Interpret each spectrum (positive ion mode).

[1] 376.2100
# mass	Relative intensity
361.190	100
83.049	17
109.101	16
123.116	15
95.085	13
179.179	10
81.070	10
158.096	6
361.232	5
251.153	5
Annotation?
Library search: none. No confident formula. By mass alone: 123.116 C9H15+, 109.101 C8H13+, 95.085 C7H11+, 83.049 C5H7O+, 81.070 C6H9+. tR 10.4 min.

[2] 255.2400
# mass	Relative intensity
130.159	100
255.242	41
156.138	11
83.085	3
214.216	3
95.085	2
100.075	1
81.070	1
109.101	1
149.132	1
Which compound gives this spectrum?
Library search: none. No confident formula. By mass alone: 130.159 C8H20N+. tR 10.4 min.

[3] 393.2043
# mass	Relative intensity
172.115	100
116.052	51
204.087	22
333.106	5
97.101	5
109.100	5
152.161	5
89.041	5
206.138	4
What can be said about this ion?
Fragment formulas: 204.087 C9H18NS2+, 172.115 C9H18NS+, 116.052 C5H10NS+. C18H37N2OS3+; most likely C18H36N2OS3 as [M+H]+. No structure assigned. tR 11.4 min.
Structure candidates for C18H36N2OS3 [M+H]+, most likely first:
CCCCN(CCCC)C(=O)SSC(=S)N(CCCC)CCCC (in silico) 0.10
CCCCN(CCCC)C(=S)S(=O)C(=S)N(CCCC)CCCC (in silico) 0.05
something else 0.85

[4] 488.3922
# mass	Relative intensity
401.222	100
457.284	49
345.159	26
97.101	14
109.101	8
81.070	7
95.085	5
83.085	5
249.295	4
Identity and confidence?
The ion is C27H54NO6+. This scan alone may not settle the call. Much of the strong signal is not assigned to this ion. tR 11.4 min.

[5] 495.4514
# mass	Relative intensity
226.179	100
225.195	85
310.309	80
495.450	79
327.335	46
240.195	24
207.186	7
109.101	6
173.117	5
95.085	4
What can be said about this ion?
Assigned ions: 327.335 C20H43N2O+, 310.309 C20H40NO+, 240.195 C14H26NO2+, 226.179 C13H24NO2+, 225.195 C13H25N2O+, 207.186 C13H23N2+. C30H59N2O3+; most likely C30H58N2O3 as [M+H]+. No structure assigned. Likely class: Fatty Acyls. tR 11.6 min.

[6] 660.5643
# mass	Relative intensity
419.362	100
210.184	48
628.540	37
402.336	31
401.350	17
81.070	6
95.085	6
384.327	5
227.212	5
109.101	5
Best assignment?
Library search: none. Candidate ion formulas, none certain: C40H74N3O4+, score 0.20. Neutral losses: CH4O to 628.540. By mass alone: 95.085 C7H11+, 81.070 C6H9+. tR 11.2 min.

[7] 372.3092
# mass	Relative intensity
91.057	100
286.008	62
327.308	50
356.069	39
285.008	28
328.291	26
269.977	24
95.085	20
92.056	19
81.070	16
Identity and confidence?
C21H42NO4+; most likely C21H38O4 as [M+NH4]+. No structure assigned. Much of the strong signal is not assigned to this ion. tR 10.9 min.

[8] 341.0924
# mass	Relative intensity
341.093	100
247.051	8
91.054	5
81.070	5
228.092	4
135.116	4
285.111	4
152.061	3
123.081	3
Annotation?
Assigned ions: 247.051 C13H12O3P+, 123.081 C8H11O+, 91.054 C7H7+, 81.070 C6H9+. Likely Diphenylcresyl phosphate, Cc1ccccc1OP(=O)(Oc1ccccc1)Oc1ccccc1 (C19H17O4P, [M+H]+). tR 10.4 min.
Structure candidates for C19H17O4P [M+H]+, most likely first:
Diphenylcresyl phosphate, Cc1ccccc1OP(=O)(Oc1ccccc1)Oc1ccccc1 0.82
something else 0.18

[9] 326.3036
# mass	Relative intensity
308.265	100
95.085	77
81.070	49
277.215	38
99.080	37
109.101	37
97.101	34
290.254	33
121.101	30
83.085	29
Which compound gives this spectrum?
Peaks explained: 109.101 C8H13+, 99.080 C6H11O+, 95.085 C7H11+, 81.070 C6H9+. Ion formula probably C20H40NO2+. tR 10.9 min.

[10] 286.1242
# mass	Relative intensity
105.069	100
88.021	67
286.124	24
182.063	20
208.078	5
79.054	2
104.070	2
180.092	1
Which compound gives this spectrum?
C17H20NOS+; most likely C17H19NOS as [M+H]+. No structure assigned. Likely class: Benzene and substituted derivatives. tR 10.4 min.
Structure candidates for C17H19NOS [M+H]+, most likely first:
CC(c1ccccc1)c1ccc(OC(=S)N(C)C)cc1 (in silico) 0.10
something else 0.90

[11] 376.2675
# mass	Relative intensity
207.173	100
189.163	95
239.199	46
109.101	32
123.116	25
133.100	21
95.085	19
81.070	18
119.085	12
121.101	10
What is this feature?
C19H38NO6+; most likely C19H34O6 as [M+NH4]+. No structure assigned. tR 10.5 min.

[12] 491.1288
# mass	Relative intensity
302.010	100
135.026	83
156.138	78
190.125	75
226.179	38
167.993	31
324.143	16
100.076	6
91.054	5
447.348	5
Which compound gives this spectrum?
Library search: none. Candidate ion formulas, none certain: C23H27N2O6S2+, score 0.16. By mass alone: 156.138 C9H18NO+, 100.076 C5H10NO+, 91.054 C7H7+. tR 11.5 min.

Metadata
Source given for the study: environmental samples
MS platform: Q Exactive
Sample metadata: method: C18 reverse phase, positive mode, Q Exactive; material: soil dissolved organic matter; extract: solid phase extraction (PPL), methanol; setting: Amazon rain-forest soil
Data set: Soil DOM
Tags: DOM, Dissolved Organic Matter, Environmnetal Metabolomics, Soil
